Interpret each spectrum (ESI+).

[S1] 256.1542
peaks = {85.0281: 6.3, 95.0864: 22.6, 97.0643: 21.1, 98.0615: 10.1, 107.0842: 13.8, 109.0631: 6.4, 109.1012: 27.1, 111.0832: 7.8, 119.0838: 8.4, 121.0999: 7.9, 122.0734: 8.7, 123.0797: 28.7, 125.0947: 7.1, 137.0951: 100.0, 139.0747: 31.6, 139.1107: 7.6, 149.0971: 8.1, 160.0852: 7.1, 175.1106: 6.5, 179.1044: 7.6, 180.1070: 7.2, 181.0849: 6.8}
Ion formula probably C13H22NO4+. This scan alone may not settle the call. RT 553 s.
Assigned peaks: 85.0281 = C4H5O2+; 95.0864 = C7H11+; 97.0643 = C6H9O+; 109.1012 = C8H13+; 137.0951 = C9H13O+; 139.0747 = C8H11O2+; 139.1107 = C9H15O+

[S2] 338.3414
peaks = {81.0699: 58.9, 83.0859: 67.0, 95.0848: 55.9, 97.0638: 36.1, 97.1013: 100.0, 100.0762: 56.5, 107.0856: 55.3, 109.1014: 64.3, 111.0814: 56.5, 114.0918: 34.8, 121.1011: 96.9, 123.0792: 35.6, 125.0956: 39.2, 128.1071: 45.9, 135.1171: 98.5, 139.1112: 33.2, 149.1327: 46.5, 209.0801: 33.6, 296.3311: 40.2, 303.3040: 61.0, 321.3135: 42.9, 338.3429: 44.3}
Ion C22H44NO+, likely [M+H]+ of C22H43NO; structure open. RT 580 s.
Assigned peaks: 81.0699 = C6H9+; 83.0859 = C6H11+; 95.0848 = C7H11+; 97.0638 = C6H9O+; 97.1013 = C7H13+; 100.0762 = C5H10NO+; 107.0856 = C8H11+; 109.1014 = C8H13+; 114.0918 = C6H12NO+; 121.1011 = C9H13+; 125.0956 = C8H13O+; 128.1071 = C7H14NO+; 135.1171 = C10H15+; 139.1112 = C9H15O+; 149.1327 = C11H17+; 296.3311 = C20H42N+ loss of C2H2O; 303.3040 = C22H39+ loss of H2O + NH3; 338.3429 = C22H44NO+ (precursor)

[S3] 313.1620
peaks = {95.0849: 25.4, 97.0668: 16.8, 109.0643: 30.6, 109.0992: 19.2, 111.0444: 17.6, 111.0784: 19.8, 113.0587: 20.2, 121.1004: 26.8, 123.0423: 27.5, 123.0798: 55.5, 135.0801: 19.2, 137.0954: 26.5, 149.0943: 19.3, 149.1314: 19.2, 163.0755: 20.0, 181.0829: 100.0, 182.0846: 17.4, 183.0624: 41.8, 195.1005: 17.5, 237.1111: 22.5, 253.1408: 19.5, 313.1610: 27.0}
Ion formula probably C14H26NaO6+. The call may need more than this one scan. RT 609 s.
Assigned peaks: 95.0849 = C7H11+; 109.0643 = C7H9O+; 111.0444 = C6H7O2+; 111.0784 = C5H12NaO+; 113.0587 = C6H9O2+; 121.1004 = C9H13+; 135.0801 = C9H11O+; 137.0954 = C9H13O+; 149.0943 = C8H14NaO+; 149.1314 = C11H17+; 163.0755 = C10H11O2+; 183.0624 = C7H12NaO4+; 253.1408 = C12H22NaO4+ loss of C2H4O2; 313.1610 = C14H26NaO6+ (precursor)

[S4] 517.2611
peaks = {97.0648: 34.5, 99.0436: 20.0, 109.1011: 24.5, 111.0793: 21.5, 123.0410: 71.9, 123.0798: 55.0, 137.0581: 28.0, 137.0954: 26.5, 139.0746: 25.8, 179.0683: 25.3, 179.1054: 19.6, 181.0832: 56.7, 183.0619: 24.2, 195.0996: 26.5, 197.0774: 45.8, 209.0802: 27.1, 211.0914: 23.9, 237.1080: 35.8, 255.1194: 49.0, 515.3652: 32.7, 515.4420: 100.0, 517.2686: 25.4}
Small ions: 109.1011 C8H13+, 97.0648 C6H9O+. RT 592 s.

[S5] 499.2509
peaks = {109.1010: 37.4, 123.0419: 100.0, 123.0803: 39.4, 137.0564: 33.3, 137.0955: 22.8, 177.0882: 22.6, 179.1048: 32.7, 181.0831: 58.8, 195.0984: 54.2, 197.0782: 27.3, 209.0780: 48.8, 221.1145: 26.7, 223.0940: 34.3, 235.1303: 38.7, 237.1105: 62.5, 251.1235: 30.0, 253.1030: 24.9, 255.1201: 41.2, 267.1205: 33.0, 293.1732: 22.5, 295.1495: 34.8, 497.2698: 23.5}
Small ions: 109.1010 C8H13+. RT 600 s.

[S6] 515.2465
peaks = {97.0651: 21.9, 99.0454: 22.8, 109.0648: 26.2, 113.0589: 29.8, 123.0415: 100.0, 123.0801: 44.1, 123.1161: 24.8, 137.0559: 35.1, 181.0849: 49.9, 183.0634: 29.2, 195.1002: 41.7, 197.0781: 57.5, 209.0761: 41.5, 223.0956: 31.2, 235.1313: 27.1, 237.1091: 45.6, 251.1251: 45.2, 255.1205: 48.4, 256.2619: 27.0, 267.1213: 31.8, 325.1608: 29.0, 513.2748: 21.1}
Ion formula probably C23H40NaO11+. This scan alone may not settle the call. RT 577 s.
Assigned peaks: 97.0651 = C6H9O+; 109.0648 = C7H9O+; 113.0589 = C6H9O2+; 123.1161 = C9H15+; 183.0634 = C7H12NaO4+; 223.0956 = C12H15O4+; 235.1313 = C12H20NaO3+; 251.1251 = C12H20NaO4+; 325.1608 = C15H26NaO6+

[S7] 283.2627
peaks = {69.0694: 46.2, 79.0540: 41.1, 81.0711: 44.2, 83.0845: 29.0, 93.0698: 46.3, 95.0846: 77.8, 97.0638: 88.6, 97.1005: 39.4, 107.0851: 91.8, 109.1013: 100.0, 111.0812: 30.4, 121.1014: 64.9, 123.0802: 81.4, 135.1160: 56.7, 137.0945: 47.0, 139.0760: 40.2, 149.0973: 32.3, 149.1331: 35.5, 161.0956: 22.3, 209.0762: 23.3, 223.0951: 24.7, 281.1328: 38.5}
Ion C18H35O2+, likely [M+H]+ of C18H34O2; structure open. RT 537 s.
Assigned peaks: 69.0694 = C5H9+; 79.0540 = C6H7+; 83.0845 = C6H11+; 93.0698 = C7H9+; 95.0846 = C7H11+; 97.0638 = C6H9O+; 97.1005 = C7H13+; 107.0851 = C8H11+; 109.1013 = C8H13+; 111.0812 = C7H11O+; 121.1014 = C9H13+; 135.1160 = C10H15+; 149.1331 = C11H17+

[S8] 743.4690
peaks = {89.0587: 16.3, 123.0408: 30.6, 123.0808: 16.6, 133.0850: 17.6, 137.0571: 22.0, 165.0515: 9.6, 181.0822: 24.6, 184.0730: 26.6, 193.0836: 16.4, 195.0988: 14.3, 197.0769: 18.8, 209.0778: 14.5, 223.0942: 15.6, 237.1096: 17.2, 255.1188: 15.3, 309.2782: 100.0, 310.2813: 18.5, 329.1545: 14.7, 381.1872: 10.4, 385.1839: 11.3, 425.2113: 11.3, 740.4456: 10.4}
No confident match or formula. RT 489 s.

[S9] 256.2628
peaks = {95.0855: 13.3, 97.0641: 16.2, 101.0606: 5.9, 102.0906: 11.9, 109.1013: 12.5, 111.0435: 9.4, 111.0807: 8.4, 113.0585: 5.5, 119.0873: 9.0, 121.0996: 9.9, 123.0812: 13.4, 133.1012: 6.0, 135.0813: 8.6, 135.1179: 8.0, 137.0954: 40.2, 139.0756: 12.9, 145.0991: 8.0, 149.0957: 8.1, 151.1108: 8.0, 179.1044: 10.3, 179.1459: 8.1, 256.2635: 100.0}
Ion formula probably C16H34NO+. This scan alone may not settle the call. RT 495 s.

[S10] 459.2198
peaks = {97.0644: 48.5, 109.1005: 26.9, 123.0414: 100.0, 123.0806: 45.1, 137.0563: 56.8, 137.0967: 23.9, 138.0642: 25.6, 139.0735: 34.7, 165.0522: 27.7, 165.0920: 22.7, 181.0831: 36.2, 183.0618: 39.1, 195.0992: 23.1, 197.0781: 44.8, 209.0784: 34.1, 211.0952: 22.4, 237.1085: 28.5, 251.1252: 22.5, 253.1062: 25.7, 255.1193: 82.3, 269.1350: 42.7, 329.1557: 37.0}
Ion formula probably C20H36NaO10+. Another ion of the same compound would help confirm this. RT 605 s.
Assigned peaks: 97.0644 = C6H9O+; 109.1005 = C8H13+; 137.0967 = C9H13O+; 139.0735 = C6H12NaO2+; 165.0522 = C7H10NaO3+; 183.0618 = C7H12NaO4+; 251.1252 = C12H20NaO4+; 269.1350 = C12H22NaO5+; 329.1557 = C14H26NaO7+

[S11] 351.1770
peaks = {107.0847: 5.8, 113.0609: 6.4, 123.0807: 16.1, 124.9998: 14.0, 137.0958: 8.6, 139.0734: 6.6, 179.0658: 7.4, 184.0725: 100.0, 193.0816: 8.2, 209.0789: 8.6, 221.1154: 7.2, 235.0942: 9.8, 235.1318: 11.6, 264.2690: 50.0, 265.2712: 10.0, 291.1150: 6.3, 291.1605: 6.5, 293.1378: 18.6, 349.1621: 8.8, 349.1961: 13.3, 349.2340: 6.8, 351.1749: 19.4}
Small ions: 137.0958 C9H13O+. RT 590 s.

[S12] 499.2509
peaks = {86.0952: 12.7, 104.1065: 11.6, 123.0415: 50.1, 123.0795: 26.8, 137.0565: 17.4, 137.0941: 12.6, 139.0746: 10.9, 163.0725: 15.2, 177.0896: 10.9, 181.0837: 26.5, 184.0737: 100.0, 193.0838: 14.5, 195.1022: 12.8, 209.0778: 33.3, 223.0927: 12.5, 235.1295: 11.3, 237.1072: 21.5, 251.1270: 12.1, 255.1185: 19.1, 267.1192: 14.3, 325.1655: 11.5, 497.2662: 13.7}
Small ions: 104.1065 C5H14NO+. RT 433 s.

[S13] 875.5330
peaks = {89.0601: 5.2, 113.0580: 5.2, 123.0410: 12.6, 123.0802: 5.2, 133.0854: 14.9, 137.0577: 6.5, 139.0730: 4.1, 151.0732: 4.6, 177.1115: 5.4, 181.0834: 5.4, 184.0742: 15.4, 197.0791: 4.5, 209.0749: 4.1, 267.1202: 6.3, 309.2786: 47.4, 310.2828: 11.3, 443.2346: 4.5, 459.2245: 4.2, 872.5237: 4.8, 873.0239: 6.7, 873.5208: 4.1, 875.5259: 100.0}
Small ions: 89.0601 C4H9O2+. RT 482 s.

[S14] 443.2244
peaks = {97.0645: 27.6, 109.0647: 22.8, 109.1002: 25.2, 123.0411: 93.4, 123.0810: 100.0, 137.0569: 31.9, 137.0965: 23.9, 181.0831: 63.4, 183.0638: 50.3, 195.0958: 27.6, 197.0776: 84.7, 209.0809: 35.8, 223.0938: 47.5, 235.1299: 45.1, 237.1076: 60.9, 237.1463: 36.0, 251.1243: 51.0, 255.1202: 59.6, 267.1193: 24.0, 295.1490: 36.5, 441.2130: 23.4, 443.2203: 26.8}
Ion C20H36NaO9+, likely [M+Na]+ of C20H36O9; structure open. RT 559 s.
Assigned peaks: 97.0645 = C6H9O+; 109.0647 = C7H9O+; 109.1002 = C8H13+; 137.0965 = C9H13O+; 223.0938 = C10H16NaO4+; 235.1299 = C12H20NaO3+; 237.1463 = C12H22NaO3+; 251.1243 = C12H20NaO4+

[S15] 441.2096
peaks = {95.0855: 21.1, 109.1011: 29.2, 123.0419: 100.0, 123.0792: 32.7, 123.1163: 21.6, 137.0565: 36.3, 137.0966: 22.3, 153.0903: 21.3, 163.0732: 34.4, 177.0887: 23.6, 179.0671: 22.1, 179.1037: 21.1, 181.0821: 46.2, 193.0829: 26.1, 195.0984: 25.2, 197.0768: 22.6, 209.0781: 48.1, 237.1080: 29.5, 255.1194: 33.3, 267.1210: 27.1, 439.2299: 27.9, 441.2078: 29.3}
Ion C20H34NaO9+, likely [M+Na]+ of C20H34O9; structure open. This scan alone may not settle the call. RT 595 s.
Assigned peaks: 95.0855 = C7H11+; 109.1011 = C8H13+; 123.1163 = C9H15+; 137.0966 = C9H13O+; 153.0903 = C9H13O2+; 163.0732 = C8H12NaO2+; 177.0887 = C9H14NaO2+; 179.0671 = C8H12NaO3+; 179.1037 = C9H16NaO2+; 193.0829 = C9H14NaO3+; 441.2078 = C20H34NaO9+ (precursor)

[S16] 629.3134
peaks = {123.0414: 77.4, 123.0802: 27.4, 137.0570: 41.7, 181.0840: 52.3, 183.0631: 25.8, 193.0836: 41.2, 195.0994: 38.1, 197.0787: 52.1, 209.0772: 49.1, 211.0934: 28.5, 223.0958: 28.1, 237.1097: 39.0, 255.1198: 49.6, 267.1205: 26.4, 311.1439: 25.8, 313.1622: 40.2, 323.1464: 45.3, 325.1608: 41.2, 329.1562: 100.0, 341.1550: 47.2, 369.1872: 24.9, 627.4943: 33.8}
Unknown. RT 587 s.

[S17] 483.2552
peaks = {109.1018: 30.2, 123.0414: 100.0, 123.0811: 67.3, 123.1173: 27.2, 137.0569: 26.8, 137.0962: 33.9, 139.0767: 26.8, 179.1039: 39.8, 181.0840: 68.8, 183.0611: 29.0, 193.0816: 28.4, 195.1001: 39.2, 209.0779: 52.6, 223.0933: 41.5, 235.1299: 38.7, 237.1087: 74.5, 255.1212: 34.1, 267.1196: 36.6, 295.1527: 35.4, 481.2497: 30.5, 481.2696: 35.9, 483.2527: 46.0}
Small ions: 137.0962 C9H13O+, 123.1173 C9H15+. RT 609 s.

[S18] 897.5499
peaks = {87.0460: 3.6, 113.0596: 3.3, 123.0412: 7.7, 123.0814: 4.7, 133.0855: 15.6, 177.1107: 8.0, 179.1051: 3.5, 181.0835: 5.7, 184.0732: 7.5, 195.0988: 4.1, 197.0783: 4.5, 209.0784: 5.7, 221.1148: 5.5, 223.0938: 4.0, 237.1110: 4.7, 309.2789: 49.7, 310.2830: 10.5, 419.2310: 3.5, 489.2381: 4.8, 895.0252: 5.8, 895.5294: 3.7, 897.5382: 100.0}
Small ions: 133.0855 C6H13O3+, 113.0596 C6H9O2+. Commonly read as 133.0855 (polyethylene glycol unit), though other structures fit. RT 482 s.

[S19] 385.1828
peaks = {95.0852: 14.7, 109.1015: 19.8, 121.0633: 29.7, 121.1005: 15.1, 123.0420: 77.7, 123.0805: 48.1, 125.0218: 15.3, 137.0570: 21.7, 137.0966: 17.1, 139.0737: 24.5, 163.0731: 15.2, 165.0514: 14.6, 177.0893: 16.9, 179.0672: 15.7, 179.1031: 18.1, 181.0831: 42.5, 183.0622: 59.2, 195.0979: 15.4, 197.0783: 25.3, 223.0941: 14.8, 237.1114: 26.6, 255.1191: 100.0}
Small ions: 137.0966 C9H13O+, 121.1005 C9H13+, 109.1015 C8H13+, 95.0852 C7H11+. RT 586 s.

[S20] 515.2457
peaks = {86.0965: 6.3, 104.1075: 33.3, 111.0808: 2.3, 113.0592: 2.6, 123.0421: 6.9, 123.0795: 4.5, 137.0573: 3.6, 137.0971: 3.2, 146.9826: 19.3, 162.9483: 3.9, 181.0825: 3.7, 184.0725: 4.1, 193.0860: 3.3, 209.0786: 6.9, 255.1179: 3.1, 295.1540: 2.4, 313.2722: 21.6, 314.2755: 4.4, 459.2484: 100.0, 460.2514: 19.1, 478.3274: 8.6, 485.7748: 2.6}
Ion formula probably C21H35N6O9+. The call may need more than this one scan. RT 420 s.

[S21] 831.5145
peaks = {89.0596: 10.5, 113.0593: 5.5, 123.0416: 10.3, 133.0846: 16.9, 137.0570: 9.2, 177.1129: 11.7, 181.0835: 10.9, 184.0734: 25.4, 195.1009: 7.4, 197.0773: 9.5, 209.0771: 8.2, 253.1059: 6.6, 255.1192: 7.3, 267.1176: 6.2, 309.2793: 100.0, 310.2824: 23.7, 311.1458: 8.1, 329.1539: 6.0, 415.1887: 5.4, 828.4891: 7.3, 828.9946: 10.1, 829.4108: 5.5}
Small ions: 113.0593 C6H9O2+, 89.0596 C4H9O2+. RT 485 s.

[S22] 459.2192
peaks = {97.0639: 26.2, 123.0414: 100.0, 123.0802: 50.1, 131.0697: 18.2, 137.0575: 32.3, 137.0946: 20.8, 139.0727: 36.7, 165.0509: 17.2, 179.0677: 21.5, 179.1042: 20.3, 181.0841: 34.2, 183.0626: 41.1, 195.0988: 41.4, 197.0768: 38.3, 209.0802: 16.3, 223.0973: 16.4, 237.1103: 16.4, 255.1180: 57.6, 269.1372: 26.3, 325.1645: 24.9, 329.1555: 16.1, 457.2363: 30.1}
No confident match or formula. RT 571 s.

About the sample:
Species named by the depositors: Homo sapiens
MS platform: maXis
Preparation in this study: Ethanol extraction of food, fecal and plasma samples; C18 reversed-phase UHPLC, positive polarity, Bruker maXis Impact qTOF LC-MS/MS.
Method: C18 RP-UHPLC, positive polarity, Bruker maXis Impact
Extract: ethanol
Project: CIAO C18-LC-MS/MS Positive Polarity
